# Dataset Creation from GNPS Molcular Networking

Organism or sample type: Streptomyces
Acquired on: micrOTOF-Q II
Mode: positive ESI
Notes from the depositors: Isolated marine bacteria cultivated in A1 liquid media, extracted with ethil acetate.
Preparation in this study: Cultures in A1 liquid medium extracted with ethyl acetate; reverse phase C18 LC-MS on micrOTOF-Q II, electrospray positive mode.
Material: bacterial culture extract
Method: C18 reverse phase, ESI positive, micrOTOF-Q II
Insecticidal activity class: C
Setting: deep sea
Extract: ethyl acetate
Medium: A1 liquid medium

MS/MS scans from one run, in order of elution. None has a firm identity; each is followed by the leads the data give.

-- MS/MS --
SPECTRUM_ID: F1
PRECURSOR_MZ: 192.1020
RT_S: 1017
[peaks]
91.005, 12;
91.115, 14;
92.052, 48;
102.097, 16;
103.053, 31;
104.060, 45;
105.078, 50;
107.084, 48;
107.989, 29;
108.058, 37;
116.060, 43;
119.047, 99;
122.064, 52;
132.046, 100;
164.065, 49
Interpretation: Tentative composition C11H14NO2+.

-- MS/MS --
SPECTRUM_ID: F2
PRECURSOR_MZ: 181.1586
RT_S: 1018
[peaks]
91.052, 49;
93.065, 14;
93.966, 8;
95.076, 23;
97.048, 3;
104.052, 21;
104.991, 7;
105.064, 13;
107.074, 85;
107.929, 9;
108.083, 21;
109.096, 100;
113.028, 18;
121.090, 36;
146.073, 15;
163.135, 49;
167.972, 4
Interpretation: Tentative composition C12H21O+. Another ion of the same compound would help confirm this. Some main peaks are unassigned, so the spectrum may be mixed.

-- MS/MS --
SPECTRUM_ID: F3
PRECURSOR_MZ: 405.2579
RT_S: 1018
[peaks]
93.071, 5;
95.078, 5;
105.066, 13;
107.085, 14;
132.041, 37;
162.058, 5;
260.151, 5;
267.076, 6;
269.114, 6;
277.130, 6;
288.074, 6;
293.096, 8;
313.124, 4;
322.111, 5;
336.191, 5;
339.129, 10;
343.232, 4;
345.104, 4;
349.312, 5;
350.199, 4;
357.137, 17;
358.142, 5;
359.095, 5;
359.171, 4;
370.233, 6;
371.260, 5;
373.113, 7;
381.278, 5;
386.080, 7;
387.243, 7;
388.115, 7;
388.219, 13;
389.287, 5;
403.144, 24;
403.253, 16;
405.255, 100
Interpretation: Losses from the precursor: H2O to 387.243. By mass alone: 93.071 C7H9+.

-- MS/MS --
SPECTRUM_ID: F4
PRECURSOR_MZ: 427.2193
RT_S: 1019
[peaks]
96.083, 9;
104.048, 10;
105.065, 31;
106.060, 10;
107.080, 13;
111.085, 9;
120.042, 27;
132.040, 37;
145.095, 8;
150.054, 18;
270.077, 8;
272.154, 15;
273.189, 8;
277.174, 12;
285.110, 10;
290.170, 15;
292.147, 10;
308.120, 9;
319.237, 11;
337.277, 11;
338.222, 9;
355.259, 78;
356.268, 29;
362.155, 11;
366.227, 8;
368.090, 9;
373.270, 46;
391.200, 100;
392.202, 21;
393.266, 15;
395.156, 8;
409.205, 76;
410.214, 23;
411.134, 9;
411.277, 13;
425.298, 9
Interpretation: Losses from the precursor: H2O to 409.205. By mass alone: 145.095 C6H13N2O2+.

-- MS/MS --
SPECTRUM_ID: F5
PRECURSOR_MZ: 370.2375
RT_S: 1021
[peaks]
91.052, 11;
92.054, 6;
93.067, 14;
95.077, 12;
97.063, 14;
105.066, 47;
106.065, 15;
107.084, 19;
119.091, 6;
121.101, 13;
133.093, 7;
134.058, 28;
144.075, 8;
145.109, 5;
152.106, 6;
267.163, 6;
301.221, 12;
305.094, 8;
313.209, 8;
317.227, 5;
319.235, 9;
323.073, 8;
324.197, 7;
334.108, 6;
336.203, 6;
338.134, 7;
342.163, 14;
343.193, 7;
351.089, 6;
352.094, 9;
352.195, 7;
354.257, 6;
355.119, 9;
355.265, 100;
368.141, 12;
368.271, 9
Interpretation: By mass alone: 144.075 C5H10N3O2+, 121.101 C9H13+.

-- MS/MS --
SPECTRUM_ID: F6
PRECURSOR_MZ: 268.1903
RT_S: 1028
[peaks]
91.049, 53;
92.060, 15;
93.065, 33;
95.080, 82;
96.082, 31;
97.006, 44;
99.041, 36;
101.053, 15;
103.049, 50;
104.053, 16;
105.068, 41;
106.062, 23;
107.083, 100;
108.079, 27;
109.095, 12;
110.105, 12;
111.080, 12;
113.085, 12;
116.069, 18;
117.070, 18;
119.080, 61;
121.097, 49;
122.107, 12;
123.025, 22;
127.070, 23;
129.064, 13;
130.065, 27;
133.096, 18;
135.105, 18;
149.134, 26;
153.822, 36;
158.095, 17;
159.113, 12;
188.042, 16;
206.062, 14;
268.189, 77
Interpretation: Composition C15H26NO3+; not identified further. Some main peaks are unassigned, so the spectrum may be mixed.

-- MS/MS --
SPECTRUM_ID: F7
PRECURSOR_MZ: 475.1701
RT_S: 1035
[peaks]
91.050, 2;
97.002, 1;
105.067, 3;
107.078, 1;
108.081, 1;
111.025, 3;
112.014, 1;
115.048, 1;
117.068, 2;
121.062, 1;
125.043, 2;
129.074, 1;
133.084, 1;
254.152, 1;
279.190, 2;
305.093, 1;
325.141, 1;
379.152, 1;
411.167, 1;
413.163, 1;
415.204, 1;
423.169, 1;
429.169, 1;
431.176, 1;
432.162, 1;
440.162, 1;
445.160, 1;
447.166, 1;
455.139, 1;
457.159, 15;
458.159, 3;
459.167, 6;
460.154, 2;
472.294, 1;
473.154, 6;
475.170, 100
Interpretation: Formula candidates: C27H27N2O4S+ (88% of fragment height). Losses from the precursor: H2O to 457.159. By mass alone: 115.048 C4H7N2O2+.

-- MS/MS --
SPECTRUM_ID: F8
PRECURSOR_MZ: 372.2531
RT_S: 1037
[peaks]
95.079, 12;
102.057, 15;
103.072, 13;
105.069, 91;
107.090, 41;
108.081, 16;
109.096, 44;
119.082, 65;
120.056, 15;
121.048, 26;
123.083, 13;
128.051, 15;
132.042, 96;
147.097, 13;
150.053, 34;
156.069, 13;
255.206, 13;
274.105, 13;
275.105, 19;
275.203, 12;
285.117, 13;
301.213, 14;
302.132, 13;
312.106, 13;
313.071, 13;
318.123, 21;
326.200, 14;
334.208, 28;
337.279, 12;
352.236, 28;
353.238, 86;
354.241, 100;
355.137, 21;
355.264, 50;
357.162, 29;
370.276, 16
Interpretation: Losses from the precursor: H2O to 354.241. By mass alone: 108.081 C7H10N+.
